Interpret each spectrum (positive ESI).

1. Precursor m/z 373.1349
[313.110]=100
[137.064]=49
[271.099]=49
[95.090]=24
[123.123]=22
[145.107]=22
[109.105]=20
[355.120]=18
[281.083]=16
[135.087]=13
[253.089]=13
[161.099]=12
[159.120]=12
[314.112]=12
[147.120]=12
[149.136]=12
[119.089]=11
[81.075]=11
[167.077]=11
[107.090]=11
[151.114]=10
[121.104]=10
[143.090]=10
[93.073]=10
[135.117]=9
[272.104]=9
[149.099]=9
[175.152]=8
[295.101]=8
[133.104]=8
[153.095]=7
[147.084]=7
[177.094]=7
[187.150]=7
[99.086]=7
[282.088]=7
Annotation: Formula: undetermined. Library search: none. Elutes at 4.1 min.

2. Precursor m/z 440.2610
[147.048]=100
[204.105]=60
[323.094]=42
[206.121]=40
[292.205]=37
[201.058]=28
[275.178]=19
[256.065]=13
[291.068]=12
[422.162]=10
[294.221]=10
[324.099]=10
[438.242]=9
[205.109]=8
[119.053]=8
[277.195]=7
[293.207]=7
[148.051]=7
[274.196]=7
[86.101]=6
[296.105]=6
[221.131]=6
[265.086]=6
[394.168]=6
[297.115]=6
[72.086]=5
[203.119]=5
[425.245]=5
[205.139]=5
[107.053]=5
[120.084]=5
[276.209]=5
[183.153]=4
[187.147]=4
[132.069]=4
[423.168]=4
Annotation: Best ion formula, uncertain: C25H34N3O4+. A better scan would help confirm this. Some main peaks are unassigned, so the spectrum may be mixed. Elutes at 3.6 min.

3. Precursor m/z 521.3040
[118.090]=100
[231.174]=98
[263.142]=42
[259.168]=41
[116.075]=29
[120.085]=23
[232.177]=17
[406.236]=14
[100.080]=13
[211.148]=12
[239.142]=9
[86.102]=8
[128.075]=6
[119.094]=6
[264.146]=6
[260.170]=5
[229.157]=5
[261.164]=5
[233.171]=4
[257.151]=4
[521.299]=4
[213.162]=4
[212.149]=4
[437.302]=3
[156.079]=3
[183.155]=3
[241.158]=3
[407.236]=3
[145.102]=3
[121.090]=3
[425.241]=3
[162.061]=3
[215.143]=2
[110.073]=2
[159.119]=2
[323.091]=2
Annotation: C26H41N4O7+; most likely C26H40N4O7 as [M+H]+. No structure assigned. A better scan would help confirm this. Estimated probability 0.82. Elutes at 3.7 min.
Peak formulas, by exact mass: 521.299 = C26H41N4O7+ precursor | 406.236 = C21H32N3O5+ | 261.164 = C20H21+ | 259.168 = C12H23N2O4+ | 257.151 = C12H21N2O4+ | 231.174 = C11H23N2O3+ | 229.157 = C11H21N2O3+ | 211.148 = C16H19+

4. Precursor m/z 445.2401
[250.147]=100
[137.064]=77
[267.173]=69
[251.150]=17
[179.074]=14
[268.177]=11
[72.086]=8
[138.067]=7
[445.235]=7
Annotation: C24H33N2O6+; most likely C24H32N2O6 as [M+H]+. No structure assigned. A better scan would help confirm this. Estimated probability 0.72. Elutes at 4.0 min.
Peak formulas, by exact mass: 445.235 = C24H33N2O6+ precursor | 267.173 = C14H23N2O3+ | 250.147 = C14H20NO3+
Ranked candidates for C24H32N2O6 [M+H]+: JBIR-94, COc1cc(CCC(=O)NCCCCNC(=O)CCc2ccc(O)c(OC)c2)ccc1O 43% | other 57%

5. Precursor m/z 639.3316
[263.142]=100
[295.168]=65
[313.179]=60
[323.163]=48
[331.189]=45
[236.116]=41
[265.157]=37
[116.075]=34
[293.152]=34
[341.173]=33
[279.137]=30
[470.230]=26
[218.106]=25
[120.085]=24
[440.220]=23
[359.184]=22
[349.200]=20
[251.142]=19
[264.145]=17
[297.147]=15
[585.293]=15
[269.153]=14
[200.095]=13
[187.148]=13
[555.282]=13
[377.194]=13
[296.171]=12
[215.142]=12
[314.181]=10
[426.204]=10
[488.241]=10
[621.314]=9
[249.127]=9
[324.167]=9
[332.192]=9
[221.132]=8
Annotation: Best ion formula, uncertain: C30H47N4O11+. A better scan would help confirm this. Estimated probability 0.67. Elutes at 3.6 min.
Peak formulas, by exact mass: 621.314 = C30H45N4O10+ (H2O lost) | 585.293 = C30H41N4O8+ (3 H2O lost) | 488.241 = C25H34N3O7+ | 377.194 = C16H29N2O8+ | 341.173 = C16H25N2O6+ | 331.189 = C15H27N2O6+ | 323.163 = C16H23N2O5+ | 313.179 = C15H25N2O5+ | 297.147 = C14H21N2O5+ | 295.168 = C15H23N2O4+ | 293.152 = C15H21N2O4+ | 265.157 = C14H21N2O3+ | 263.142 = C14H19N2O3+ | 251.142 = C13H19N2O3+ | 236.116 = C9H18NO6+ | 187.148 = C14H19+
Ranked candidates for C30H46N4O11 [M+H]+: CC(C)CC(NC(=O)C(NCC(=O)C(O)C(O)C(O)CO)C(C)O)C(=O)NC(Cc1ccccc1)C(=O)N1CCCC1C(=O)O (in silico) 6% | CCC(C)C(NC(=O)C(NCC(=O)C(O)C(O)C(O)CO)C(C)O)C(=O)NC(Cc1ccccc1)C(=O)N1CCCC1C(=O)O (in silico) 5% | other 89%

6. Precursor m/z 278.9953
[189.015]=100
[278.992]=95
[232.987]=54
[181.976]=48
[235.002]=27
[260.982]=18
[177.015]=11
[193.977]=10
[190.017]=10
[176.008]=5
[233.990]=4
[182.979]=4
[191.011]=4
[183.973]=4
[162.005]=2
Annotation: Tentative formulas, best first: C7H7N2O8S+, score 0.10. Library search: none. Elutes at 4.1 min.

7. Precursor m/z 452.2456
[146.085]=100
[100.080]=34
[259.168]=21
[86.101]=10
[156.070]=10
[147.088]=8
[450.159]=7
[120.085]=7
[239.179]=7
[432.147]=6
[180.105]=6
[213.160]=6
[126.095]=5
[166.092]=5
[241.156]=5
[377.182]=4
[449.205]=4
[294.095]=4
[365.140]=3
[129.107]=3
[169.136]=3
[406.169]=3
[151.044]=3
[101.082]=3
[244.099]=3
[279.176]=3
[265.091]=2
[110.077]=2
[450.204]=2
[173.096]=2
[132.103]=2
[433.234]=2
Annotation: C22H34N3O7+; most likely C22H33N3O7 as [M+H]+. No structure assigned. Class: Carboxylic acids and derivatives. A better scan would help confirm this. Estimated probability 0.79. Elutes at 3.7 min.
Peak formulas, by exact mass: 259.168 = C12H23N2O4+ | 241.156 = C12H21N2O3+ | 213.160 = C11H21N2O2+ | 180.105 = C10H14NO2+

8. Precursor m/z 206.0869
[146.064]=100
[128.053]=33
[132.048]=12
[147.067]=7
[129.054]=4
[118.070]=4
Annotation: Tentative formulas, best first: C8H16NO3S+, score 0.71. Under C8H16NO3S+: fragment formulas: 146.064 C6H12NOS+, 132.048 C5H10NOS+, 128.053 C6H10NS+. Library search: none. Elutes at 3.8 min.

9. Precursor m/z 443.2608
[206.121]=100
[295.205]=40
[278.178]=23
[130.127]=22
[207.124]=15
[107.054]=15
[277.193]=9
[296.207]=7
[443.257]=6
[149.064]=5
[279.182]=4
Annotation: Best ion formula, uncertain: C25H35N2O5+. A better scan would help confirm this. Some main peaks are unassigned, so the spectrum may be mixed. Elutes at 3.9 min.

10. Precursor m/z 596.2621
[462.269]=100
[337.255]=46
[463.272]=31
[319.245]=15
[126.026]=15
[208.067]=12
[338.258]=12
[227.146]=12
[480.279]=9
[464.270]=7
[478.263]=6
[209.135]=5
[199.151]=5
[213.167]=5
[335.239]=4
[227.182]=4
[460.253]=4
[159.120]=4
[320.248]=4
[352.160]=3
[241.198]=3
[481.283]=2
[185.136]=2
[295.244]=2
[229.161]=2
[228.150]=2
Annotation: Tentatively 3-Sulfocholyltaurine, CC(CCC(=O)NCCS(=O)(=O)O)C1CCC2C3C(O)CC4CC(OS(=O)(=O)O)CCC4(C)C3CC(O)C12C or a related isomer (C26H45NO10S2, [M+H]+). Class: Steroids and steroid derivatives. Estimated probability 0.53. Elutes at 4.1 min.
Peak formulas, by exact mass: 460.253 = C22H38NO9+ | 337.255 = C24H33O+ | 208.067 = C7H14NO4S+ | 199.151 = C12H23S+
Ranked candidates for C26H45NO10S2 [M+H]+: 3-Sulfocholyltaurine, CC(CCC(=O)NCCS(=O)(=O)O)C1CCC2C3C(O)CC4CC(OS(=O)(=O)O)CCC4(C)C3CC(O)C12C 40% | CC(CCC(=O)NCCS(=O)(=O)O)C1CCC2C3C(OS(=O)(=O)O)CC4CC(O)CCC4(C)C3CC(O)C12C 13% | CC(CCC(=O)NCCS(=O)(=O)O)C1CCC2C3C(OS(=O)(=O)O)C(O)C4CC(O)CCC4(C)C3CCC12C 6% | other 41%

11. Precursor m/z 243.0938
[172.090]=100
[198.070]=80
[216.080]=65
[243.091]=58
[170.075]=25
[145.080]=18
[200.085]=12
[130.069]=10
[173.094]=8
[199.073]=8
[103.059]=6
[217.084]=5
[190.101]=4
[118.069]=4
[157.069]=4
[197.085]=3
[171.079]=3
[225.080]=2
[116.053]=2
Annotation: Tentative formulas, best first: C9H15N4O2S+, score 0.29. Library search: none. Elutes at 3.8 min.

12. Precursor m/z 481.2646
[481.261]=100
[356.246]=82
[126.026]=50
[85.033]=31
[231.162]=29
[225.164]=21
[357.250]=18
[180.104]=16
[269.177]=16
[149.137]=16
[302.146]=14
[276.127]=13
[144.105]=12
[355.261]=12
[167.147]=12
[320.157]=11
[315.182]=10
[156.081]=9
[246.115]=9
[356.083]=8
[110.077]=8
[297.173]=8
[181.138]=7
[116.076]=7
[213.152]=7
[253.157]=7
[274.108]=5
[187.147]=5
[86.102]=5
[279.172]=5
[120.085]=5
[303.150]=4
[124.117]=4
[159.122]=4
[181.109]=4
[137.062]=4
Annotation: Best ion formula, uncertain: C21H41N2O8S+. A better scan would help confirm this. Estimated probability 0.64. Elutes at 3.9 min.
Peak formulas, by exact mass: 481.261 = C21H41N2O8S+ precursor | 356.246 = C19H34NO5+ | 355.261 = C19H35N2O4+ | 320.157 = C14H26NO5S+ | 302.146 = C14H24NO4S+ | 276.127 = C12H22NO4S+ | 269.177 = C15H25O4+ | 246.115 = C14H16NO3+ | 225.164 = C17H21+ | 180.104 = C10H14NO2+ | 159.122 = C9H19S+ | 156.081 = C11H10N+ | 137.062 = C8H9O2+ | 120.085 = C5H14NS+
Ranked candidates for C21H40N2O8S [M+H]+: C[N+](C)(C)CC(CC(=O)[O-])OC(=O)CCCCCCCCCCC(=O)NCCS(=O)(=O)O (in silico) 12% | other 88%

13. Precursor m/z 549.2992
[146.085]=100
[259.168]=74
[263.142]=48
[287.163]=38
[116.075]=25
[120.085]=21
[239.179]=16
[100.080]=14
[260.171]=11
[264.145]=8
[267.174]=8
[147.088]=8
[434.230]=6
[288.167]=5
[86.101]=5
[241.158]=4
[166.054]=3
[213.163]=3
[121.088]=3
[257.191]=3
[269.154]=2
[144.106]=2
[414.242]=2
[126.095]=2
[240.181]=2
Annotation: Best ion formula, uncertain: C27H41N4O8+. Estimated probability 0.63. Elutes at 3.8 min.
Peak formulas, by exact mass: 434.230 = C22H32N3O6+ | 287.163 = C13H23N2O5+ | 263.142 = C14H19N2O3+ | 259.168 = C12H23N2O4+

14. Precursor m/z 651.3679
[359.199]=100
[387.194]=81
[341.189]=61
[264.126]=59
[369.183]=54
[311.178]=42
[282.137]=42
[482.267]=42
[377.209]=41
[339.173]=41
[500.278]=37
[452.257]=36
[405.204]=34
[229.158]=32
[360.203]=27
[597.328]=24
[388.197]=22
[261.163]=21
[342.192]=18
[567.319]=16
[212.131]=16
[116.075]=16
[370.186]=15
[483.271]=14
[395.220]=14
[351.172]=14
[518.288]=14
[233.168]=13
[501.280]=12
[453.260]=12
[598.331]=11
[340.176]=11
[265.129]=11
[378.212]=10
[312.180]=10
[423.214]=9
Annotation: C32H51N4O10+; most likely C32H50N4O10 as [M+H]+. No structure assigned. A better scan would help confirm this. Estimated probability 0.81. Elutes at 4.0 min.
Peak formulas, by exact mass: 597.328 = C32H45N4O7+ (3 H2O lost) | 518.288 = C27H40N3O7+ | 500.278 = C27H38N3O6+ | 395.220 = C20H31N2O6+ | 387.194 = C21H27N2O5+ | 377.209 = C20H29N2O5+ | 369.183 = C21H25N2O4+ | 359.199 = C20H27N2O4+ | 351.172 = C21H23N2O3+ | 341.189 = C20H25N2O3+ | 339.173 = C20H23N2O3+ | 311.178 = C19H23N2O2+ | 282.137 = C14H20NO5+ | 264.126 = C14H18NO4+ | 233.168 = C14H21N2O+
Ranked candidates for C32H50N4O10 [M+H]+: CC(C)CC(NC(=O)C(Cc1ccccc1)NCC(=O)C(O)C(O)C(O)CO)C(=O)NC(CC(C)C)C(=O)N1CCCC1C(=O)O (in silico) 14% | other 86%

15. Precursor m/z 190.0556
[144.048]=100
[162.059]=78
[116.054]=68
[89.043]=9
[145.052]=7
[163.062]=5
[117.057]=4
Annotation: C7H12NO3S+; most likely C7H11NO3S as [M+H]+. No structure assigned. Class: Carboxylic acids and derivatives. Estimated probability 0.89. Elutes at 3.7 min.
Peak formulas, by exact mass: 162.059 = C6H12NO2S+ (CO lost) | 144.048 = C6H10NOS+ (CH2O2 lost) | 116.054 = C5H10NS+ (C2H2O3 lost) | 89.043 = C4H9S+

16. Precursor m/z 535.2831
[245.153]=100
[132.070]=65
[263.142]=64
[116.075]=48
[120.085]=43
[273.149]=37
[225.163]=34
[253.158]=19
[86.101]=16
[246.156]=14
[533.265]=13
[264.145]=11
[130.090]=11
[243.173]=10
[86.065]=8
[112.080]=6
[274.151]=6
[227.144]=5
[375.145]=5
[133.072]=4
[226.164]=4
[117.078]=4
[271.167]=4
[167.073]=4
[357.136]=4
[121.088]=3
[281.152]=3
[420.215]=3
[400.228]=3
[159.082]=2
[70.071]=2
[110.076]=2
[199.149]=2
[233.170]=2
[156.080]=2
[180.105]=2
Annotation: Best ion formula, uncertain: C26H39N4O8+. A better scan would help confirm this. Estimated probability 0.69. Elutes at 3.7 min.
Peak formulas, by exact mass: 375.145 = C20H23O7+ | 253.158 = C13H21N2O3+ | 243.173 = C12H23N2O3+ | 227.144 = C16H19O+

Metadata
Sample origin: Mus musculus
Acquired on: impact
Sample: material: feces; extract: 50% methanol; time: day 90 post-infection; treatment: Trypanosoma cruzi infection (CL+Luc); infection phase: post; method: LC-MS C18 positive ESI, maXis Impact; health: Chagas disease (infected); latitude and longitude as deposited: 32.84 N, 117.26 W
Tags: Chagas, fecal, Trypanosoma cruzi
MassIVE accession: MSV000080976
